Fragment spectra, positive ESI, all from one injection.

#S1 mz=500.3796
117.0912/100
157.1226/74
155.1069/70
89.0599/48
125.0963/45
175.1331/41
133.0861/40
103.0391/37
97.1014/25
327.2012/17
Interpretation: Likely PPG (8), CC(O)COC(C)COC(C)COC(C)COC(C)COC(C)COC(C)COC(C)CO or a close isomer (C24H50O9, [M+NH4]+). (p = 0.74). Retention time: 454 s.
Possible structures for C24H50O9 [M+NH4]+ (probability): PPG (8), CC(O)COC(C)COC(C)COC(C)COC(C)COC(C)COC(C)COC(C)CO 0.43 | CCCCC(CC)CC(O)COCCOCCOCCOCCOCCOCCOCCO 0.05 | CCCCCCCCOCCOCCOCCOCCOCCOCCOCCOCCO 0.03 | something else 0.49
Assigned peaks: 89.0599 C4H9O2+ | 97.1014 C7H13+ | 103.0391 C4H7O3+ | 117.0912 C6H13O2+ | 125.0963 C8H13O+ | 133.0861 C6H13O3+ | 155.1069 C9H15O2+ | 157.1226 C9H17O2+ | 175.1331 C9H19O3+ | 327.2012 C14H31O8+

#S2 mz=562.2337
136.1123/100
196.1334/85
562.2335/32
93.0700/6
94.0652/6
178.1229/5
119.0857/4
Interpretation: Tentative formulas, best first: C21H40NO16+ 0.51; C34H32N3O5+ 0.11. Assuming C21H40NO16+: fragment formulas: 196.1334 C11H18NO2+, 178.1229 C11H16NO+, 136.1123 C9H14N+, 119.0857 C9H11+, 94.0652 C6H8N+, 93.0700 C7H9+. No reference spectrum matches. Retention time: 465 s.

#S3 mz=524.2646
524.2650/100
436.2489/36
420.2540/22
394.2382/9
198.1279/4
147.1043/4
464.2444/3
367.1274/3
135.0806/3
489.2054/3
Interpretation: Tentative formulas, best first: C30H38NO7+ 0.85. If right, neutral C30H37NO7, [M+H]+. Assuming C30H38NO7+: fragments: 464.2444 C28H34NO5+, 436.2489 C27H34NO4+, 420.2540 C27H34NO3+, 394.2382 C25H32NO3+, 198.1279 C14H16N+, 135.0806 C9H11O+. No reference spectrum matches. Retention time: 452 s.

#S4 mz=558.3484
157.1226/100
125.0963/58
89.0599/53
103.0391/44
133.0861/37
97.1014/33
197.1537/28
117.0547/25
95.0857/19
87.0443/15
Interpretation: Likely formula C25H48O12 ([M+NH4]+, ion C25H52NO12+). (p = 0.84). Retention time: 466 s.
Assigned peaks: 87.0443 C4H7O2+ | 89.0599 C4H9O2+ | 95.0857 C7H11+ | 97.1014 C7H13+ | 103.0391 C4H7O3+ | 117.0547 C5H9O3+ | 125.0963 C8H13O+ | 133.0861 C6H13O3+ | 157.1226 C9H17O2+ | 197.1537 C12H21O2+

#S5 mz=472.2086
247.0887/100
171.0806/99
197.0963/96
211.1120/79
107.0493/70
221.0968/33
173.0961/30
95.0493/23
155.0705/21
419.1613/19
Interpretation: Tentative composition C23H35ClNO7+. (p = 0.65). Retention time: 453 s.
Assigned peaks: 95.0493 C6H7O+ | 107.0493 C7H7O+ | 155.0705 C8H11O3+ | 171.0806 C12H11O+ | 173.0961 C12H13O+ | 197.0963 C14H13O+ | 211.1120 C15H15O+ | 221.0968 C16H13O+ | 247.0887 C15H16ClO+ | 419.1613 C23H28ClO5+ (2 H2O + NH3 lost)

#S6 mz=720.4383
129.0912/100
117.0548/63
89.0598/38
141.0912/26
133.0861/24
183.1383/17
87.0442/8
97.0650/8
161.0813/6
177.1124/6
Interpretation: Likely formula C32H62O16 ([M+NH4]+, ion C32H66NO16+). (p = 0.85). Retention time: 457 s.
Possible structures for C32H62O16 [M+NH4]+ (probability): CC(C)(C)OC(=O)CCOCCOCCOCCOCCOCCOCCOCCOCCOCCOCCOCCOCCC(=O)O 0.08 | O=C(O)CCOCCOCCOCCOCCOCCOCCOCCOCCOCCOCCOCCOCCOC1CCCCO1 0.03 | CCC(C)C(=O)OCCOCCOCCOCCOCCOCCOCCOCCOCCOCCOCCOCCOCCC(=O)O (in silico) 0.03 | something else 0.86
Assigned peaks: 87.0442 C4H7O2+ | 89.0598 C4H9O2+ | 97.0650 C6H9O+ | 117.0548 C5H9O3+ | 129.0912 C7H13O2+ | 133.0861 C6H13O3+ | 141.0912 C8H13O2+ | 161.0813 C7H13O4+ | 177.1124 C8H17O4+ | 183.1383 C11H19O2+

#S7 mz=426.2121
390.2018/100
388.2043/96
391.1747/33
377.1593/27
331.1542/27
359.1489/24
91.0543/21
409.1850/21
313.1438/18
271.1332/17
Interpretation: Likely formula C21H28O8 ([M+NH4]+, ion C21H32NO8+). (p = 0.96). Retention time: 461 s.
Assigned peaks: 91.0543 C7H7+ | 313.1438 C19H21O4+ | 331.1542 C19H23O5+ (C2H9NO3 lost) | 359.1489 C20H23O6+ (CH9NO2 lost) | 377.1593 C20H25O7+ (CH7NO lost) | 391.1747 C21H27O7+ (H2O + NH3 lost) | 409.1850 C21H29O8+ (NH3 lost)

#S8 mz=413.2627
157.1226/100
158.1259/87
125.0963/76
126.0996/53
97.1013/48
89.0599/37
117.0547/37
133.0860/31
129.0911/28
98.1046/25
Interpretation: Fragments with one fitting formula: 157.1226 C9H17O2+, 133.0860 C6H13O3+, 129.0911 C7H13O2+, 125.0963 C8H13O+, 117.0547 C5H9O3+, 97.1013 C7H13+, 89.0599 C4H9O2+. Often a marker: 133.0860 (polyethylene glycol unit), 89.0599 (polyethylene glycol unit); isomers are possible. No confident formula. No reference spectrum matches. Retention time: 460 s.

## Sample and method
Source given for the study: Ocean Environmental Samples
MS platform: Q Exactive
Method: Q Exactive
Project: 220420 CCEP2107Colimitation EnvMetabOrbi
